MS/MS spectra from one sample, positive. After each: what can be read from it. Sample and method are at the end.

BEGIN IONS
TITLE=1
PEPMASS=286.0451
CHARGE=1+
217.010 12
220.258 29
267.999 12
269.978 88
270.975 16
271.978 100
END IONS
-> Likely inorganic or metal-containing ion. A better scan would help confirm this. RT 0.2 min.

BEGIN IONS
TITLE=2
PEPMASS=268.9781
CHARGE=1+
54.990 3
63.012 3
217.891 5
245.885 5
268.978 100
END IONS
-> Likely inorganic or metal-containing ion. A better scan would help confirm this. RT 0.3 min.

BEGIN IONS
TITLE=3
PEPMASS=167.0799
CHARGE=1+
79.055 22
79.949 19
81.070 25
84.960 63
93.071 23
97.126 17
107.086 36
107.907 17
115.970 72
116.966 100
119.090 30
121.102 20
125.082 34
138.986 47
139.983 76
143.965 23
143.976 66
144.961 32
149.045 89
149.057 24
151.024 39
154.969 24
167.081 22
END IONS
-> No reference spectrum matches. No confident formula. Fragments with one fitting formula: 125.082 C5H9N4+, 81.070 C6H9+. RT 0.6 min.

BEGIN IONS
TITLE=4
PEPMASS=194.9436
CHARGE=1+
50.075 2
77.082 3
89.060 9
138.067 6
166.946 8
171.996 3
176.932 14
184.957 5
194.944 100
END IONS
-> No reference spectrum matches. No confident formula. Precursor loses H2O to 176.932. RT 0.6 min.

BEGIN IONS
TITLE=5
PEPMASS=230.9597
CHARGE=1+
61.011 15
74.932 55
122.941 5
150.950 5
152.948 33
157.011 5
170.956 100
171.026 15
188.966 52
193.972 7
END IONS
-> Likely inorganic or metal-containing ion. RT 0.7 min.

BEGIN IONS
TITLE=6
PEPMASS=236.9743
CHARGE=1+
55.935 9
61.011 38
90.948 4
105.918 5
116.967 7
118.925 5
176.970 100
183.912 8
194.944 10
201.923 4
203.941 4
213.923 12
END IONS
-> Likely inorganic or metal-containing ion. RT 0.8 min.

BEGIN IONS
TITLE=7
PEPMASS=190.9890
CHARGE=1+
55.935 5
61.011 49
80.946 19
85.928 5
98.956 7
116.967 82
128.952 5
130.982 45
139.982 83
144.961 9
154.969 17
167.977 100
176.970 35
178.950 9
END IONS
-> Likely inorganic or metal-containing ion. RT 1.0 min.

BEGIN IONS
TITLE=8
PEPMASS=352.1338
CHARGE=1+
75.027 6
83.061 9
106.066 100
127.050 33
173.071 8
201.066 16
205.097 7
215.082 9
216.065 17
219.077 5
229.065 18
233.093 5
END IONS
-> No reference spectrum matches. No confident formula. Fragments with one fitting formula: 127.050 C5H7N2O2+, 106.066 C7H8N+, 83.061 C4H7N2+. RT 2.4 min.

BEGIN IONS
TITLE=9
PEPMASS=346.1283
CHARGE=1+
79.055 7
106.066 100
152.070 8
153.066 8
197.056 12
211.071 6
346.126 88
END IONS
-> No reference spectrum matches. No confident formula. Fragments with one fitting formula: 153.066 C7H9N2O2+, 106.066 C7H8N+, 79.055 C6H7+. RT 3.0 min.

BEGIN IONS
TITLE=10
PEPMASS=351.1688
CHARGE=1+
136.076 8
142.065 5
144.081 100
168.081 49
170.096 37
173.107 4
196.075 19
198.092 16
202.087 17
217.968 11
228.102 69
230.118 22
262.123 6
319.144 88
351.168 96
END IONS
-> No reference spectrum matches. No confident formula. Fragments with one fitting formula: 170.096 C12H12N+, 144.081 C10H10N+, 142.065 C10H8N+, 136.076 C8H10NO+. RT 3.8 min.

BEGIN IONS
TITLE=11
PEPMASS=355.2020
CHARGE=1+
57.056 5
69.931 5
73.048 5
144.081 100 C10H10N+
152.147 5
194.801 6
212.129 29 C11H18NO3+ loss of C10H9N
290.347 5
295.275 6
310.999 9
355.202 89 C21H27N2O3+ (precursor)
END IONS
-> Ion formula C21H27N2O3+; adduct and structure open. Likely class: Indoles and derivatives. A better scan would help confirm this. RT 4.1 min.

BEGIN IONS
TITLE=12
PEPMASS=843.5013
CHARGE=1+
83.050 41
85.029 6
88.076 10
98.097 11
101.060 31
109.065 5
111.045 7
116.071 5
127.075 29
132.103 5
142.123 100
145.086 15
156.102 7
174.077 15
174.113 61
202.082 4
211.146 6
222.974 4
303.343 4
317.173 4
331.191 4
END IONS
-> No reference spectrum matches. No confident formula. Fragments with one fitting formula: 174.113 C8H16NO3+, 174.077 C7H12NO4+, 156.102 C8H14NO2+, 145.086 C7H13O3+, 142.123 C8H16NO+, 127.075 C7H11O2+, 116.071 C5H10NO2+, 111.045 C6H7O2+, 101.060 C5H9O2+, 98.097 C6H12N+, 88.076 C4H10NO+, 85.029 C4H5O2+, 83.050 C5H7O+. RT 4.3 min.

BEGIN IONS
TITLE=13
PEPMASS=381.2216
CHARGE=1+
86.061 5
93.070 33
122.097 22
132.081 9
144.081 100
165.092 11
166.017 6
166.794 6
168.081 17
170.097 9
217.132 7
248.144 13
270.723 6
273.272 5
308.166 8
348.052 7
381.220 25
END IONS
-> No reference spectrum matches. No confident formula. Fragments with one fitting formula: 168.081 C12H10N+, 165.092 C10H13O2+, 144.081 C10H10N+, 132.081 C9H10N+, 122.097 C8H12N+, 93.070 C7H9+, 86.061 C4H8NO+. RT 4.6 min.

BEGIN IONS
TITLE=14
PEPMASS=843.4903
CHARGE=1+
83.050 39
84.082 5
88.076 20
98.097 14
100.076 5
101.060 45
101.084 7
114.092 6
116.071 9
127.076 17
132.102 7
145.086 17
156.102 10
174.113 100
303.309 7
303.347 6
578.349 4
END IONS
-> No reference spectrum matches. No confident formula. Fragments with one fitting formula: 174.113 C8H16NO3+, 156.102 C8H14NO2+, 145.086 C7H13O3+, 132.102 C6H14NO2+, 127.076 C7H11O2+, 116.071 C5H10NO2+, 114.092 C6H12NO+, 101.060 C5H9O2+, 100.076 C5H10NO+, 98.097 C6H12N+, 88.076 C4H10NO+, 83.050 C5H7O+. RT 5.1 min.

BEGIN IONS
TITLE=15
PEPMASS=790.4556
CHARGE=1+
67.052 6
70.005 6
83.050 55 C5H7O+
88.077 5
92.076 7
98.096 6 C6H12N+
109.065 22 C7H9O+
123.036 5
124.949 6
127.076 100 C7H11O2+
174.113 25 C8H16NO3+
215.751 5
303.335 14
588.766 7
END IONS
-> C39H68NO15+; most likely C39H67NO15 as [M+H]+. No structure assigned. RT 5.3 min.

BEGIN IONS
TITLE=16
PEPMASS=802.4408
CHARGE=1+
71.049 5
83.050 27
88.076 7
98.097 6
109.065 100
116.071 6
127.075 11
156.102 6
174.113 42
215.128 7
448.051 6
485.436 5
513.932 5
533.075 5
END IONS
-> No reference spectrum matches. No confident formula. Fragments with one fitting formula: 174.113 C8H16NO3+, 156.102 C8H14NO2+, 127.075 C7H11O2+, 116.071 C5H10NO2+, 109.065 C7H9O+, 98.097 C6H12N+, 88.076 C4H10NO+, 83.050 C5H7O+. RT 5.5 min.

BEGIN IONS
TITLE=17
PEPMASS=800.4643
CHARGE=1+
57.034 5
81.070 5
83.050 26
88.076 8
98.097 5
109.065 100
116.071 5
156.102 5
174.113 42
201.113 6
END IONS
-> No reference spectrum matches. No confident formula. Fragments with one fitting formula: 174.113 C8H16NO3+, 109.065 C7H9O+, 88.076 C4H10NO+, 83.050 C5H7O+. RT 5.7 min.

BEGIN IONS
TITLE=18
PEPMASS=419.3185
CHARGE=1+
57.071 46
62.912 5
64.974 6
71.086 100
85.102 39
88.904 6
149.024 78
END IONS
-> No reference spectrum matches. No confident formula. Fragments with one fitting formula: 85.102 C6H13+, 71.086 C5H11+. RT 5.9 min.

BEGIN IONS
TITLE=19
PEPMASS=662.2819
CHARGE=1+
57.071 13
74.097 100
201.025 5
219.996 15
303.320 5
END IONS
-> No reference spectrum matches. No confident formula. Fragments with one fitting formula: 74.097 C4H12N+, 57.071 C4H9+. RT 6.1 min.

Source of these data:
Instrument: Q Exactive HF
Preparation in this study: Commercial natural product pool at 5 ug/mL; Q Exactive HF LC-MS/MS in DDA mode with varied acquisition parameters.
Dose: 5 ug/mL
Method: DDA, MS2 resolution 15K
Material: commercial natural products pool
Project: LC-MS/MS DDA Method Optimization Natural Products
Tags: Natural compounds, Parameters, DDA
MassIVE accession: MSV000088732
